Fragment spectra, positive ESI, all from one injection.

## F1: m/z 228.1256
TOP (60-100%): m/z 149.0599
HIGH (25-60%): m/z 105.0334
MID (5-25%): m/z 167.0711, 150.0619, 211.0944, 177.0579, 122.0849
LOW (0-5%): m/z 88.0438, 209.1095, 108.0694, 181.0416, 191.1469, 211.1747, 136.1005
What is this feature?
Tentative composition C11H18NO4+. A better scan would help confirm this. (p = 0.78). Eluted at 70 s.
Chance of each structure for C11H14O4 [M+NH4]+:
- 2-(2-Hydroxyethoxy)ethyl benzoate, O=C(OCCOCCO)c1ccccc1 0.27
- 2-(methoxymethoxy)ethyl benzoate, COCOCCOC(=O)c1ccccc1 0.03
- something else 0.70

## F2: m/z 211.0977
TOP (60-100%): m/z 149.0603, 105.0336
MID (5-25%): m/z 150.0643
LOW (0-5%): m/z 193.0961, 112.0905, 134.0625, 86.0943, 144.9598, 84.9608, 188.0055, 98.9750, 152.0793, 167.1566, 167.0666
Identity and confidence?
[M+H]+ of C11H14O4, probably 2-(2-Hydroxyethoxy)ethyl benzoate, O=C(OCCOCCO)c1ccccc1. Likely class: Benzene and substituted derivatives. A better scan would help confirm this. (p = 0.77). Eluted at 71 s.
Chance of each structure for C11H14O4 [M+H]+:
- 2-(2-Hydroxyethoxy)ethyl benzoate, O=C(OCCOCCO)c1ccccc1 0.77
- something else 0.23

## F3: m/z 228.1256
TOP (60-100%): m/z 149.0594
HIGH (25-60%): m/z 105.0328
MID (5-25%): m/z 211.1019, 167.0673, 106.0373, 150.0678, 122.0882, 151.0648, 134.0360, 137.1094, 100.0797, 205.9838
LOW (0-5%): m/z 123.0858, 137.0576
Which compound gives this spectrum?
Tentative composition C11H18NO4+. A better scan would help confirm this. (p = 0.84). Eluted at 71 s.

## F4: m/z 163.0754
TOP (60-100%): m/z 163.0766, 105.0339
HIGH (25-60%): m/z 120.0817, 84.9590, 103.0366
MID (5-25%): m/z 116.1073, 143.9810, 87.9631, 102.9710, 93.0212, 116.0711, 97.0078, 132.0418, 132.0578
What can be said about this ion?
No confident formula. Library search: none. Eluted at 72 s.

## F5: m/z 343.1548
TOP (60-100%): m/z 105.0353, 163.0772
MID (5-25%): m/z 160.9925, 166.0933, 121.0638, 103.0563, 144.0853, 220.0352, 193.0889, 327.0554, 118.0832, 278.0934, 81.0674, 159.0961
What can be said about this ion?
Ion formula C20H23O5+; adduct and structure open. A better scan would help confirm this. Much of the strong signal is not assigned to this ion. Eluted at 73 s.

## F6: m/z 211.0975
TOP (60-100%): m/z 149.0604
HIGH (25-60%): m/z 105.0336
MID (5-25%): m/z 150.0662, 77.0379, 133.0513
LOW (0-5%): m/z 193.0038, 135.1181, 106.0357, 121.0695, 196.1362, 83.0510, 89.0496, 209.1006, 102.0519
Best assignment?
[M+H]+ of C11H14O4, probably 2-(2-Hydroxyethoxy)ethyl benzoate, O=C(OCCOCCO)c1ccccc1. A better scan would help confirm this. (p = 0.77). Eluted at 73 s.
Chance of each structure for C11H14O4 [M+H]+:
- 2-(2-Hydroxyethoxy)ethyl benzoate, O=C(OCCOCCO)c1ccccc1 0.77
- something else 0.23

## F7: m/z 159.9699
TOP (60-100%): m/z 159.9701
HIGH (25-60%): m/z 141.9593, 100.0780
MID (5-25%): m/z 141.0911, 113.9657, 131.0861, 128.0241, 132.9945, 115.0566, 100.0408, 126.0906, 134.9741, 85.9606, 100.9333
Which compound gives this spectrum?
Mass differences fit H2O to 141.9593. Tentative composition C4H2NO4S+. A better scan would help confirm this. Much of the strong signal is not assigned to this ion. Eluted at 74 s.

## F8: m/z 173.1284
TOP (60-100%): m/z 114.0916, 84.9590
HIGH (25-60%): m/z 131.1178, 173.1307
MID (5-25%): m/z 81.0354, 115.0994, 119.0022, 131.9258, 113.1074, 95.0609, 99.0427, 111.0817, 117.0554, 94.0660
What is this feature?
Mass differences fit C2H2O to 131.1178, C2H4O2 to 113.1074. Tentative composition C8H17N2O2+. (p = 0.65). Eluted at 74 s.

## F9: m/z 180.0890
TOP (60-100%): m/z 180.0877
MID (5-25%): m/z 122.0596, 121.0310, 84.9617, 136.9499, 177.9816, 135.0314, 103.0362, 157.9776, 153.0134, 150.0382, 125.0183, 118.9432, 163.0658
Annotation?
Mass differences fit C2H7N to 135.0314. Tentative composition C7H10N5O+. Eluted at 75 s.

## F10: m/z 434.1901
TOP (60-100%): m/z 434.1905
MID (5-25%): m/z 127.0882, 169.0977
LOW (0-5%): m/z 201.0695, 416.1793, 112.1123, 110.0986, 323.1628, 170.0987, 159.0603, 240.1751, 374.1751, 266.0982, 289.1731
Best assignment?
Mass differences fit H2O to 416.1793. Tentative composition C17H32N5O4S2+. (p = 0.53). Eluted at 75 s.

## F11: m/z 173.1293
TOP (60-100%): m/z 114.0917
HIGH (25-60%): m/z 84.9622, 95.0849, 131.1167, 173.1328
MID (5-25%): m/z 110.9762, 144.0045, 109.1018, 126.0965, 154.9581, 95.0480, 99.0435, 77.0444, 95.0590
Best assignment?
C8H17N2O2+; most likely C8H16N2O2 as [M+H]+. No structure assigned. (p = 0.86). Eluted at 75 s.
Chance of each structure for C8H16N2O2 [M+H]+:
- N-(4-acetamidobutyl)acetamide, CC(=O)NCCCCNC(C)=O 0.13
- 6-acetamidohexanamide, CC(=O)NCCCCCC(N)=O 0.04
- CCNC(=O)CCCNC(C)=O (in silico) 0.03
- something else 0.80

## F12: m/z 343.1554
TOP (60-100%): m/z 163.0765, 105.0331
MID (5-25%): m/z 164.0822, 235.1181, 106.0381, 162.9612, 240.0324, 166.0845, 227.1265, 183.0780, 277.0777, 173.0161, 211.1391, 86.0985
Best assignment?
[M+H]+ of C20H22O5; probably Di(propylene glycol) dibenzoate, CC(COCC(C)OC(=O)c1ccccc1)OC(=O)c1ccccc1 or a near isomer. (p = 0.75). Eluted at 76 s.
Chance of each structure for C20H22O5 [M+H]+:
- Di(propylene glycol) dibenzoate, CC(COCC(C)OC(=O)c1ccccc1)OC(=O)c1ccccc1 0.43
- 2-(2-benzoyloxypropoxy)propyl benzoate, CC(COC(=O)c1ccccc1)OCC(C)OC(=O)c1ccccc1 0.21
- 3-(3-benzoyloxypropoxy)propyl benzoate, O=C(OCCCOCCCOC(=O)c1ccccc1)c1ccccc1 0.10
- 3-(2-benzoyloxypropoxy)propyl benzoate, CC(COCCCOC(=O)c1ccccc1)OC(=O)c1ccccc1 0.03
- something else 0.23

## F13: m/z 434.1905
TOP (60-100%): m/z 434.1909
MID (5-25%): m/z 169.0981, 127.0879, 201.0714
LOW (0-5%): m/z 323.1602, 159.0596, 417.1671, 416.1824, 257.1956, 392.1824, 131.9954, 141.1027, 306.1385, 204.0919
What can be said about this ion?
Low-mass fragments fit 127.0879 C6H11N2O+. No confident formula. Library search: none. Eluted at 76 s.

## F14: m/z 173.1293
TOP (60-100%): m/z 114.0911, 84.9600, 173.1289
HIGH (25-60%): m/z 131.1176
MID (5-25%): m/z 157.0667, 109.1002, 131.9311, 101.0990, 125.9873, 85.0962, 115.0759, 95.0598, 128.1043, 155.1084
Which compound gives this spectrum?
Mass differences fit C2H2O to 131.1176. C8H17N2O2+; most likely C8H16N2O2 as [M+H]+. No structure assigned. Eluted at 76 s.

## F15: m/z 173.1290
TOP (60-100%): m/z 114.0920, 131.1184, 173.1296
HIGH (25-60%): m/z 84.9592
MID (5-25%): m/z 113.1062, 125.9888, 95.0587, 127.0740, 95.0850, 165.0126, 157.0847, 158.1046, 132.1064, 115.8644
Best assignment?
Mass differences fit C2H2O to 131.1184. C8H17N2O2+; most likely C8H16N2O2 as [M+H]+. No structure assigned. A better scan would help confirm this. (p = 0.86). Eluted at 77 s.

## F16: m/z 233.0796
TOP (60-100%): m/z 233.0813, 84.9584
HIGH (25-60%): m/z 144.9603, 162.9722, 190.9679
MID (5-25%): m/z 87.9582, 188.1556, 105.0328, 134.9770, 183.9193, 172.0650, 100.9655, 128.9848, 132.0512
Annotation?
No confident formula. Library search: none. Eluted at 81 s.

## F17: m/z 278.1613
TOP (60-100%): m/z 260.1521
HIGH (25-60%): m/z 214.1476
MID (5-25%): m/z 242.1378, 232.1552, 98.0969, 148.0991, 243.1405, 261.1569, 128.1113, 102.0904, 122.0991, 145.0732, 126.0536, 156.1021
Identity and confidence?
Mass differences fit CH2O2 to 232.1552, C6H12O6 to 98.0969. Tentative composition C12H24NO6+. A better scan would help confirm this. Eluted at 81 s.

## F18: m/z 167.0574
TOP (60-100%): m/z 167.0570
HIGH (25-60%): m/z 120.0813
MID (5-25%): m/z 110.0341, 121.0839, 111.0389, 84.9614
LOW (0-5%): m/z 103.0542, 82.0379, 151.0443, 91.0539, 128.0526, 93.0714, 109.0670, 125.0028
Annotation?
Ion formula C6H7N4O2+; adduct and structure open. A better scan would help confirm this. Eluted at 82 s.

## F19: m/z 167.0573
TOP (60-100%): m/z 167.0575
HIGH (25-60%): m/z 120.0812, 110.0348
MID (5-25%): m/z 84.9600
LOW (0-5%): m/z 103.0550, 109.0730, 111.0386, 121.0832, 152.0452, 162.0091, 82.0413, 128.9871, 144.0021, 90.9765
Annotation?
Ion formula C6H7N4O2+; adduct and structure open. Eluted at 82 s.

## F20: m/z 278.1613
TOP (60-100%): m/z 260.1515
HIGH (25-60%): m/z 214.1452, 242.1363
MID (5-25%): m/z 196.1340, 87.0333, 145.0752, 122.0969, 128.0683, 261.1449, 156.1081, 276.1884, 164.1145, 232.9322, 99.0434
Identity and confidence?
Mass differences fit H2O to 260.1515, CH2O2 + H2O to 214.1452. Tentative composition C12H24NO6+. (p = 0.85). Eluted at 83 s.

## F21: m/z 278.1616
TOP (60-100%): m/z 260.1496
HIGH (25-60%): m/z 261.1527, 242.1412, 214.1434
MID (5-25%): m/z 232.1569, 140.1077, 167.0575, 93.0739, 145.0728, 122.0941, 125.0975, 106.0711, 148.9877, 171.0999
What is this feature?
Mass differences fit H2O to 260.1496, 2 H2O to 242.1412, CH2O2 to 232.1569. C12H24NO6+; most likely C12H23NO6 as [M+H]+. No structure assigned. A better scan would help confirm this. (p = 0.92). Eluted at 84 s.

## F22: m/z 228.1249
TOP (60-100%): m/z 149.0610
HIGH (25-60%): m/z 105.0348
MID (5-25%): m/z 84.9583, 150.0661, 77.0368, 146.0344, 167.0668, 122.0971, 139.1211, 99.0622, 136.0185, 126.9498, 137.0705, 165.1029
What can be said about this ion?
Tentative composition C11H18NO4+. Likely class: Benzene and substituted derivatives. (p = 0.69). Eluted at 85 s.
Chance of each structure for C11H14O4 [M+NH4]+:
- 2-(2-Hydroxyethoxy)ethyl benzoate, O=C(OCCOCCO)c1ccccc1 0.38
- 2-(methoxymethoxy)ethyl benzoate, COCOCCOC(=O)c1ccccc1 0.13
- something else 0.49

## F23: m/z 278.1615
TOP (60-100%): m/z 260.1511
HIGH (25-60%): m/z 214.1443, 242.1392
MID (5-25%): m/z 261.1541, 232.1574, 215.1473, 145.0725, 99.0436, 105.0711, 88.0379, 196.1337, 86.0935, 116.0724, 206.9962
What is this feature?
Mass differences fit H2O to 260.1511, 2 H2O to 242.1392, CH2O2 + H2O to 214.1443. Tentative composition C12H24NO6+. A better scan would help confirm this. (p = 0.78). Eluted at 86 s.
Chance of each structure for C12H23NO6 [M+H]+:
- O=C(O)CCCCCN1CC(O)C(O)C(O)C1CO 0.10
- something else 0.90

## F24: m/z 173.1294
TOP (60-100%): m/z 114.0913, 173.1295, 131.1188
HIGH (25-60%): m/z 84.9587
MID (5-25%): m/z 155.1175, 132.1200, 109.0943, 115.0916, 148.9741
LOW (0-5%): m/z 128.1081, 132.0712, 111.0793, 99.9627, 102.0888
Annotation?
Mass differences fit H2O to 155.1175, C2H2O to 131.1188. Tentatively N-(4-acetamidobutyl)acetamide, CC(=O)NCCCCNC(C)=O (C8H16N2O2, [M+H]+). (p = 0.63). Eluted at 87 s.
Chance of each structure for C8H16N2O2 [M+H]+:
- N-(4-acetamidobutyl)acetamide, CC(=O)NCCCCNC(C)=O 0.63
- something else 0.37

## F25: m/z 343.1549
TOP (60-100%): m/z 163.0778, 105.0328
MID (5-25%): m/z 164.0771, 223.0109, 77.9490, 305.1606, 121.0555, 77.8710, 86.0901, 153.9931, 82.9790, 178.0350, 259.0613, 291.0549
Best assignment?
Ion formula C20H23O5+; adduct and structure open. Much of the strong signal is not assigned to this ion. Eluted at 88 s.

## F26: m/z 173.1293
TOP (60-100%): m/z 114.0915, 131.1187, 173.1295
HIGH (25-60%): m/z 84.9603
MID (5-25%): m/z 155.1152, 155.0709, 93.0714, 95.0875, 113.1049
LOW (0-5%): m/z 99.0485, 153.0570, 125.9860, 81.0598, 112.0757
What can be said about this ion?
Mass differences fit C2H2O to 131.1187. Tentatively N-(4-acetamidobutyl)acetamide, CC(=O)NCCCCNC(C)=O (C8H16N2O2, [M+H]+). (p = 0.63). Eluted at 88 s.
Chance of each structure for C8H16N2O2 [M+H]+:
- N-(4-acetamidobutyl)acetamide, CC(=O)NCCCCNC(C)=O 0.63
- something else 0.37

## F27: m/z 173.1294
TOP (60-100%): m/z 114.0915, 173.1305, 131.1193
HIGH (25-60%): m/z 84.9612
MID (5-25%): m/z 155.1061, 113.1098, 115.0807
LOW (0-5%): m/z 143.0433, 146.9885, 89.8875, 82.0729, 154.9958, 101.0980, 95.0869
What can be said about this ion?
Mass differences fit C2H2O to 131.1193. C8H17N2O2+; most likely C8H16N2O2 as [M+H]+. No structure assigned. A better scan would help confirm this. (p = 0.87). Eluted at 89 s.

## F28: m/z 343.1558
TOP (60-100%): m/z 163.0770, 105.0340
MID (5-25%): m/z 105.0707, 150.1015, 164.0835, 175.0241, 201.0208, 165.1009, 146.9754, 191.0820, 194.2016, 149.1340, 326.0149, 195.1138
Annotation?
[M+H]+ of C20H22O5; probably Di(propylene glycol) dibenzoate, CC(COCC(C)OC(=O)c1ccccc1)OC(=O)c1ccccc1 or a near isomer. (p = 0.75). Eluted at 90 s.
Chance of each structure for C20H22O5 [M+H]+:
- Di(propylene glycol) dibenzoate, CC(COCC(C)OC(=O)c1ccccc1)OC(=O)c1ccccc1 0.43
- 2-(2-benzoyloxypropoxy)propyl benzoate, CC(COC(=O)c1ccccc1)OCC(C)OC(=O)c1ccccc1 0.21
- 3-(3-benzoyloxypropoxy)propyl benzoate, O=C(OCCCOCCCOC(=O)c1ccccc1)c1ccccc1 0.10
- something else 0.26

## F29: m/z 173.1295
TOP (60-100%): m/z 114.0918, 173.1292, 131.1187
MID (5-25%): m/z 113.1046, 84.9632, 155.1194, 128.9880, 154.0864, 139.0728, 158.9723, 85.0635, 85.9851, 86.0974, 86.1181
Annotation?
Mass differences fit H2O to 155.1194, C2H2O to 131.1187. Tentatively N-(4-acetamidobutyl)acetamide, CC(=O)NCCCCNC(C)=O (C8H16N2O2, [M+H]+). (p = 0.62). Eluted at 90 s.
Chance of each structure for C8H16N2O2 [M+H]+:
- N-(4-acetamidobutyl)acetamide, CC(=O)NCCCCNC(C)=O 0.62
- something else 0.38

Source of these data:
Organism: Homo sapiens
Acquired on: maXis
Material: stool
Cesarean delivery: No
Extract: 90% ethanol
Treatment: antibiotic use: <1 month
Clinical group: rotavirus vaccine responder
Project: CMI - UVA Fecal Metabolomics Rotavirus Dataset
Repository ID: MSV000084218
